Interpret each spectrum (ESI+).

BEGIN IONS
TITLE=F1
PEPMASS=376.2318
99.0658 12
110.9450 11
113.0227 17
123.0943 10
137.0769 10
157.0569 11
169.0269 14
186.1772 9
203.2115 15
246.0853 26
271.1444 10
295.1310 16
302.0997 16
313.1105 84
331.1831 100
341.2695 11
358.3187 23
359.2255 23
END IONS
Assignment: Small ions: 113.0227 C5H5O3+, 99.0658 C3H7N4+. Formula: undetermined. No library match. RT = 22 s

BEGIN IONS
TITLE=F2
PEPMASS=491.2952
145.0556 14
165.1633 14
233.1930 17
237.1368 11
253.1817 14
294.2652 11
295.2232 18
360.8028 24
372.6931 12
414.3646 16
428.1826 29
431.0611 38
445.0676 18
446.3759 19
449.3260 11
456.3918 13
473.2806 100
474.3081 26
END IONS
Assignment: Small ions: 165.1633 C12H21+. Formula: undetermined. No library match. RT = 70 s

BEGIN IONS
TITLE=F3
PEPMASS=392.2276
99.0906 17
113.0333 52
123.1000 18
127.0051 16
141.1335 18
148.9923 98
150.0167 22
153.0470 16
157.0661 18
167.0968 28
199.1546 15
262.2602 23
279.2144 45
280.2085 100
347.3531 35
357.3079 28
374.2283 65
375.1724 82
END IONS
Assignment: Small ions: 99.0906 C5H11N2+. Formula: undetermined. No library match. RT = 80 s

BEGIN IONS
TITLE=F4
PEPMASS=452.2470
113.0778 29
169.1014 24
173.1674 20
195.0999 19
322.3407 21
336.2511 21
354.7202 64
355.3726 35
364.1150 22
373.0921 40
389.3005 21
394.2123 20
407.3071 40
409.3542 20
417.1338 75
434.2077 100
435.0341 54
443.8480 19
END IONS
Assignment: Small ions: 169.1014 C13H13+. Formula: undetermined. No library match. RT = 154 s

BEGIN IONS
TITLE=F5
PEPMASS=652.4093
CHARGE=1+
95.0852 2
113.0591 3
131.0699 7 C6H11O3+
133.0855 100 C6H13O3+
175.0959 2
177.1115 12 C8H17O4+
END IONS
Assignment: [M+NH4]+ of C28H58O15; best candidate, uncertain: HO-PEG14-OH, OCCOCCOCCOCCOCCOCCOCCOCCOCCOCCOCCOCCOCCOCCO. Class: Organooxygen compounds. Estimated probability 0.54. RT = 205 s.
Chance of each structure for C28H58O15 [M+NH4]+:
- HO-PEG14-OH, OCCOCCOCCOCCOCCOCCOCCOCCOCCOCCOCCOCCOCCOCCO: 0.54
- not listed: 0.46

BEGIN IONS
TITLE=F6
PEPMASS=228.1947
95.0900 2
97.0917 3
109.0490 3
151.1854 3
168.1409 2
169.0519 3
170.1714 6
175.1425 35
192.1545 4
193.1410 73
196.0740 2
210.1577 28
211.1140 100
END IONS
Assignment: Tentative composition C13H26NO2+. Much of the strong signal is not assigned to this ion. RT = 210 s

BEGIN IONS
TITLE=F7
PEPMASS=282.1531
133.0490 58 C5H9O4+
133.0854 33 C6H13O3+
145.8695 5
164.9185 17
177.0750 40 C7H13O5+
177.1115 36 C8H17O4+
181.9982 4
222.1537 9
244.9802 5
265.1271 100 C11H21O7+ (NH3 lost)
END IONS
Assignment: [M+NH4]+ of C11H20O7; best candidate, uncertain: 1,3,6,9,12,15-hexaoxacycloheptadecan-2-one, O=C1OCCOCCOCCOCCOCCO1. Class: Organic carbonic acids and derivatives. Estimated probability 0.69. RT = 214 s.
Chance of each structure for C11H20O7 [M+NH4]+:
- 1,3,6,9,12,15-hexaoxacycloheptadecan-2-one, O=C1OCCOCCOCCOCCOCCO1: 0.69
- 1,3,6,9,12,15-hexaoxacycloheptadecan-4-one, O=C1COCCOCCOCCOCCOCO1: 0.03
- not listed: 0.28

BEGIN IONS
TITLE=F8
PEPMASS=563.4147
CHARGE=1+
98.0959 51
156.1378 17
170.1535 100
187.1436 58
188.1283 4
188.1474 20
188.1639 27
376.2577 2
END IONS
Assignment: Small ions: 170.1535 C10H20NO+, 156.1378 C9H18NO+, 98.0959 C6H12N+. Candidate ion formulas, none certain: C31H55N4O5+ 0.15. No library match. RT = 220 s

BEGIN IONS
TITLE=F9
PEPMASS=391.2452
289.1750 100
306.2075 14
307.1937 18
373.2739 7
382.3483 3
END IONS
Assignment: Tentative composition C23H35O5+. Much of the strong signal is not assigned to this ion. RT = 225 s

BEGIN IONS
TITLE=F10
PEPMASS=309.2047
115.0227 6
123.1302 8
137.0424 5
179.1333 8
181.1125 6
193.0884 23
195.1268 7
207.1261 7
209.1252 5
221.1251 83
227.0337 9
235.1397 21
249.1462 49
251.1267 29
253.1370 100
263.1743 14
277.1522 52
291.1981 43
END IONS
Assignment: The ion is C18H29O4+. A better scan would help confirm this. Much of the strong signal is not assigned to this ion. RT = 229 s

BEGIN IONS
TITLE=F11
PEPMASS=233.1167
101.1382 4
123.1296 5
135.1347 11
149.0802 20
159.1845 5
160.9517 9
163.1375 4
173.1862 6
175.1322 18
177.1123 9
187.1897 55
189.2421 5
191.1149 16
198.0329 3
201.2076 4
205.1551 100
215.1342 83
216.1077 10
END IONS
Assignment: The ion is C14H17O3+. A better scan would help confirm this. Much of the strong signal is not assigned to this ion. RT = 257 s

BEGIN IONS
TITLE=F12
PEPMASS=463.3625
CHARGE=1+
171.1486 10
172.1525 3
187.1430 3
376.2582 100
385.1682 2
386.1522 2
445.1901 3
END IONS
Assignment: Small ions: 171.1486 C9H19N2O+. Candidate ion formulas, none certain: C26H47N4O3+ 0.37. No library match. RT = 279 s

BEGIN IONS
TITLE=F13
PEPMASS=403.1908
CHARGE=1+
123.0412 64 C5H8NaO2+
137.0569 43 C6H10NaO2+
138.0649 8
139.0724 11 C6H12NaO2+
151.0723 8 C7H12NaO2+
179.0676 11 C8H12NaO3+
181.0831 34 C8H14NaO3+
183.0623 29 C7H12NaO4+
195.0988 31 C9H16NaO3+
197.0780 75 C8H14NaO4+
197.1141 25 C9H18NaO3+
211.0936 23 C9H16NaO4+
211.1300 13 C10H20NaO3+
255.1196 100 C11H20NaO5+
271.1135 21 C11H20NaO6+
271.1507 12 C12H24NaO5+
313.1617 8 C14H26NaO6+ (C3H6O3 lost)
329.1569 41
END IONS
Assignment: C17H32NaO9+; most likely C17H32O9 as [M+Na]+. No structure assigned. Estimated probability 0.77. RT = 307 s

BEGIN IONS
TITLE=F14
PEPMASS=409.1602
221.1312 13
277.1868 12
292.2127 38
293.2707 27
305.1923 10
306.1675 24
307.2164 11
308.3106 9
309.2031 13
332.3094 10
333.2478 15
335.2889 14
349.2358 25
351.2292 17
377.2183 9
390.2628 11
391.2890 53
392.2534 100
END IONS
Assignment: Tentative composition C22H26NaO6+. Another ion of the same compound would help confirm this. Much of the strong signal is not assigned to this ion. RT = 331 s

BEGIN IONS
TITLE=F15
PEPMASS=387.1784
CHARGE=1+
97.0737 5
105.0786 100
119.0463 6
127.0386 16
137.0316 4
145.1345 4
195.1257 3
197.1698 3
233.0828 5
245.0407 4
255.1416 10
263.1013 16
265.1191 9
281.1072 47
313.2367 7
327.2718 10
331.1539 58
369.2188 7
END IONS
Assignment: Tentative composition C22H27O6+. A better scan would help confirm this. Much of the strong signal is not assigned to this ion. RT = 337 s

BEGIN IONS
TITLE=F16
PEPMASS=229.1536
96.0802 19 C6H10N+
114.0906 5 C6H12NO+
123.1165 6 C9H15+
127.0386 10 C6H7O3+
135.0803 6 C9H11O+ (C2H10N2O2 lost)
154.1221 11 C9H16NO+ (C2H5NO2 lost)
155.0698 36 C8H11O3+ (C3H10N2 lost)
159.0797 7
169.1331 33 C9H17N2O+ (C2H4O2 lost)
173.0957 16
176.1511 6
187.1115 11
193.1216 12
201.0906 6
201.1267 29
212.0650 11
214.0730 5
229.1564 100 C11H21N2O3+ precursor
END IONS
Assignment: C11H21N2O3+; most likely C11H20N2O3 as [M+H]+. No structure assigned. A better scan would help confirm this. Estimated probability 0.81. RT = 338 s

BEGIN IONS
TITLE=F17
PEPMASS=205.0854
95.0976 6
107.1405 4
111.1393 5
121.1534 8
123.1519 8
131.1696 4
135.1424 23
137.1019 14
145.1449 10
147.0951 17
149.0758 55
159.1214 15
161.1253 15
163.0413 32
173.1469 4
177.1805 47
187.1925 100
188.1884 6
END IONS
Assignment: Tentative composition C12H13O3+. A better scan would help confirm this. Much of the strong signal is not assigned to this ion. RT = 353 s

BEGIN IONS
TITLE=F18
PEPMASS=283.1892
102.0908 5
109.1008 7 C8H13+
119.0487 100 C8H7O+
137.0596 4 C8H9O2+
137.0956 4
155.1066 6 C9H15O2+
161.0593 7
181.0965 13
195.1372 5 C12H19O2+ (C4H8O2 lost)
199.1072 13
209.1531 6 C13H21O2+ (C3H6O2 lost)
219.1737 10 C15H23O+ (CH2O2 + H2O lost)
237.1840 13 C15H25O2+ (CH2O2 lost)
239.1747 25
247.1687 22 C16H23O2+ (2 H2O lost)
265.1227 11
265.1789 23 C16H25O3+ (H2O lost)
265.2146 4
END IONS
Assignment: Tentative composition C16H27O4+. Estimated probability 0.90. RT = 407 s

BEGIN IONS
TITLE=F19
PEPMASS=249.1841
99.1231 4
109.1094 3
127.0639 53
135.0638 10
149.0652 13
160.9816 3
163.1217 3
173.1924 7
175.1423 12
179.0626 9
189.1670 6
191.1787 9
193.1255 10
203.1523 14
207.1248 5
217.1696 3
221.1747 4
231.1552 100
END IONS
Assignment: The ion is C16H25O2+. A better scan would help confirm this. Much of the strong signal is not assigned to this ion. RT = 443 s

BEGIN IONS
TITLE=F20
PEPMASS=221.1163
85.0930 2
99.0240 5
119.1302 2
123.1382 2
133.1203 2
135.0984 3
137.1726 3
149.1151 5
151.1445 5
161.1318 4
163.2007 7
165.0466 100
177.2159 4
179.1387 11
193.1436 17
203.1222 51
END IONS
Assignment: Tentative composition C13H17O3+. A better scan would help confirm this. Much of the strong signal is not assigned to this ion. RT = 489 s

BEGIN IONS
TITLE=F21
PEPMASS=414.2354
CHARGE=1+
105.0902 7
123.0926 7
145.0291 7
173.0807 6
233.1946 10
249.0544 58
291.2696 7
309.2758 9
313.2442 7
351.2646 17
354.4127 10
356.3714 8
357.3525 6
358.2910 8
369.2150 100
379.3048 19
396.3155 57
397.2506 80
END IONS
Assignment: Tentative composition C21H33N3NaO4+. Another ion of the same compound would help confirm this. RT = 575 s

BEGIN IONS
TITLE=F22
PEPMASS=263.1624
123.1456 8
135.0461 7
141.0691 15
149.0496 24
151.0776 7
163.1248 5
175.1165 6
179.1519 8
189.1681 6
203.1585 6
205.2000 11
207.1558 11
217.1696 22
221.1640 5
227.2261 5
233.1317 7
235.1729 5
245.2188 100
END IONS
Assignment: The ion is C16H23O3+. A better scan would help confirm this. Much of the strong signal is not assigned to this ion. RT = 612 s

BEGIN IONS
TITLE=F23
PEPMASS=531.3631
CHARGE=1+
121.0642 68 C8H9O+
123.0414 7
133.0854 100
140.1435 12 C9H18N+
147.0800 21 C10H11O+
149.0960 6 C10H13O+
165.0905 88 C10H13O2+
177.1113 24
209.1167 29 C12H17O3+
233.1893 63 C16H25O+
253.1398 7 C9H21N2O6+
264.2691 10
271.1525 9 C14H23O5+
277.2153 81 C18H29O2+
359.2042 45 C18H31O7+
391.2818 11 C24H39O4+
418.2917 9
471.3317 9 C26H47O7+ (CH4N2O lost)
END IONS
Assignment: Tentative composition C27H51N2O8+. Estimated probability 0.58. RT = 640 s.
Chance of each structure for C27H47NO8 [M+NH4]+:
- CC(C)(C)CC(C)(C)c1ccc(OCCOCCOCCOCCOCCOCCOC(N)=O)cc1 (in silico): 0.20
- not listed: 0.80

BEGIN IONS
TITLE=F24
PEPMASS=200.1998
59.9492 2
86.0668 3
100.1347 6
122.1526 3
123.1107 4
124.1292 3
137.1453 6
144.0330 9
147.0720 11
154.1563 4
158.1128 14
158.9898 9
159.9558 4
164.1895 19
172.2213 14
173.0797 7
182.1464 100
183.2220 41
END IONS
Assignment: Tentative composition C12H26NO+. Much of the strong signal is not assigned to this ion. RT = 661 s

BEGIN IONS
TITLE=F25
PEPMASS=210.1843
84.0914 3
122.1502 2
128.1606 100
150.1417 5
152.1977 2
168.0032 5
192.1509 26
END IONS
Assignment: The ion is C13H24NO+. A better scan would help confirm this. Much of the strong signal is not assigned to this ion. RT = 677 s

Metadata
Source: Homo sapiens
Instrument: LTQ Orbitrap Velos
Study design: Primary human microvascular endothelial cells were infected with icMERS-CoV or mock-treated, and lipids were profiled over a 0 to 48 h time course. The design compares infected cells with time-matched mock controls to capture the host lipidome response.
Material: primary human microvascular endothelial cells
Treatment: mock infection
Method: lipidomics, positive mode, HSS T3 column, LTQ Orbitrap Velos
Extract: MPLEx chloroform phase (lipids)
Time: 36 h
Dataset: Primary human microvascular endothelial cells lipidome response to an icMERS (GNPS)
